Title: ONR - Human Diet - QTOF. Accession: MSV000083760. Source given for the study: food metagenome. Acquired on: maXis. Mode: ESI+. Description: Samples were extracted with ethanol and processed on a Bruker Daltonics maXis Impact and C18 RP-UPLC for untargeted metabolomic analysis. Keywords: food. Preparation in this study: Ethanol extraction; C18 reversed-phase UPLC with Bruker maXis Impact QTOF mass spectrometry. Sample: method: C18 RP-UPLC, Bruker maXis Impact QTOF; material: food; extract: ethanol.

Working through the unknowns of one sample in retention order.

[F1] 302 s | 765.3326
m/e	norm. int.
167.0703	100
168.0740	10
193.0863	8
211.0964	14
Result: Ion formula probably C38H53O16+.
Assigned peaks: 167.0703: C9H11O3+; 193.0863: C11H13O3+; 211.0964: C11H15O4+

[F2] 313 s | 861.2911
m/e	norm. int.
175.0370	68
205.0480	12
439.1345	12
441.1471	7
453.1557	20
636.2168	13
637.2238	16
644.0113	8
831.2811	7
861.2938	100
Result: Ion formula probably C43H50NaO17+.
Assigned peaks: 175.0370: C8H8NaO3+; 205.0480: C9H10NaO4+; 453.1557: C25H25O8+; 636.2168: C32H37NaO12+•; 637.2238: C32H38NaO12+; 831.2811: C42H48NaO16+ loss of CH2O; 861.2938: C43H50NaO17+ precursor

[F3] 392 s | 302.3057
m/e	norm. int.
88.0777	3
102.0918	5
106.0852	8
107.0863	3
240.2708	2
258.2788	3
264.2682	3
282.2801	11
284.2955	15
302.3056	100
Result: Ion C18H40NO2+, likely [M+H]+ of C18H39NO2; structure open.

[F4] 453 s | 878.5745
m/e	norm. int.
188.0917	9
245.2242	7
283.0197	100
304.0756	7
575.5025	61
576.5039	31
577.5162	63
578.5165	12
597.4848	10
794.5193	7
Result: Ion formula probably C45H85NO13P+.

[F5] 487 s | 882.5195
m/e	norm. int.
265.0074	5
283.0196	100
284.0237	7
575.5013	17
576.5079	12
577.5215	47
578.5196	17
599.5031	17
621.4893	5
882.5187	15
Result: Probably PI 36:4, C45H79O13P, as [M+Na]+. The selected precursor is its M+1 isotope peak.

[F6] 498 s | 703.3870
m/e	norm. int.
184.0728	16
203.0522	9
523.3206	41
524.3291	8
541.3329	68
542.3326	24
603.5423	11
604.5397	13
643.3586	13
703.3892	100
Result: Mass differences fit C6H10O5 to 541.3329. Formula: undetermined. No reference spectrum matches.

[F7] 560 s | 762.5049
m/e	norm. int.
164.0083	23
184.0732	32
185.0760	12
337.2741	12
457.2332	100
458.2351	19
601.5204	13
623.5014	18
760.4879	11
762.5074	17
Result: Ion C41H74NNaO8P+, likely [M+Na]+ of C41H74NO8P; structure open.
Assigned peaks: 164.0083: C2H8NNaO4P+; 337.2741: C21H37O3+; 601.5204: C39H69O4+; 762.5074: C41H74NNaO8P+ precursor
Chance of each structure for C41H74NO8P [M+Na]+: 30% LNAPE 18:2/N-18:2, CCCCCC=CCC=CCCCCCCCC(=O)NCCOP(=O)(O)OCC(O)COC(=O)CCCCCCCC=CCC=CCCCCC; 70% none of these

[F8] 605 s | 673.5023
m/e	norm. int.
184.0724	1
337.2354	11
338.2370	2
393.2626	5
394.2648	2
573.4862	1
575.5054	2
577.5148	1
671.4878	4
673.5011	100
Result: Ion formula probably C39H70NaO7+.
Assigned peaks: 337.2354: C18H34NaO4+; 393.2626: C23H37O5+; 673.5011: C39H70NaO7+ precursor

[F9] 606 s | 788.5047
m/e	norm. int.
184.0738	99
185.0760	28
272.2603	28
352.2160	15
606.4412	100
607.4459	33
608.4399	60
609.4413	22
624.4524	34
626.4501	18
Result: Mass differences fit C6H10O5 to 626.4501, C6H12O6 to 608.4399. Formula: undetermined. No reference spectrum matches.

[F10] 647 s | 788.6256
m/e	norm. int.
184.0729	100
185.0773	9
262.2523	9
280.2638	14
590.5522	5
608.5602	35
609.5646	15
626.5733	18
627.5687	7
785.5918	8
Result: Mass differences fit C6H10O5 to 626.5733, C6H12O6 to 608.5602. Formula: undetermined. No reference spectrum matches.

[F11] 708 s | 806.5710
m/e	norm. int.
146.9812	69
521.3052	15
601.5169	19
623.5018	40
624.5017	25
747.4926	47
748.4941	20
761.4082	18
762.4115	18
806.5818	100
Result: Ion formula probably C44H82NNaO8P+.
Assigned peaks: 146.9812: C2H5NaO4P+; 747.4926: C41H73NaO8P+ loss of C3H9N

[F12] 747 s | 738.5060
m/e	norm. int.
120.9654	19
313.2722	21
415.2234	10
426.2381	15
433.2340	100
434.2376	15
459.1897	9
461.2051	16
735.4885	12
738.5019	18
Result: Ion C39H74NNaO8P+, likely [M+Na]+ of C39H74NO8P; structure open.
Assigned peaks: 426.2381: C20H38NNaO5P+
Chance of each structure for C39H74NO8P [M+Na]+: 30% LNAPE 16:0/N-18:2, CCCCCC=CCC=CCCCCCCCC(=O)NCCOP(=O)(O)OCC(O)COC(=O)CCCCCCCCCCCCCCC; 4% CCCCCC=CCC=CCCCCCCCC(=O)NCCOP(=O)(O)OCC(COCCCCCCCCCCCCCC)OC(C)=O; 66% none of these

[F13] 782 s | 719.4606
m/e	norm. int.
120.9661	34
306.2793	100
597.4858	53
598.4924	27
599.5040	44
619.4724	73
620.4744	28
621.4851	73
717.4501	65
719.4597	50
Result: Ion formula probably C39H69NaO8P+.

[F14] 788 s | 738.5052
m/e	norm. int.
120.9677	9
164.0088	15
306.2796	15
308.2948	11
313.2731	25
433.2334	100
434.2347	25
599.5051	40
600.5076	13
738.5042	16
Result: Ion C39H74NNaO8P+, likely [M+Na]+ of C39H74NO8P; structure open.
Assigned peaks: 120.9677: C2H2O4P+; 164.0088: C2H8NNaO4P+; 306.2796: C20H36NO+; 308.2948: C20H38NO+; 313.2731: C19H37O3+; 738.5042: C39H74NNaO8P+ precursor
Chance of each structure for C39H74NO8P [M+Na]+: 30% LNAPE 16:0/N-18:2, CCCCCC=CCC=CCCCCCCCC(=O)NCCOP(=O)(O)OCC(O)COC(=O)CCCCCCCCCCCCCCC; 4% CCCCCC=CCC=CCCCCCCCC(=O)NCCOP(=O)(O)OCC(COCCCCCCCCCCCCCC)OC(C)=O; 66% none of these
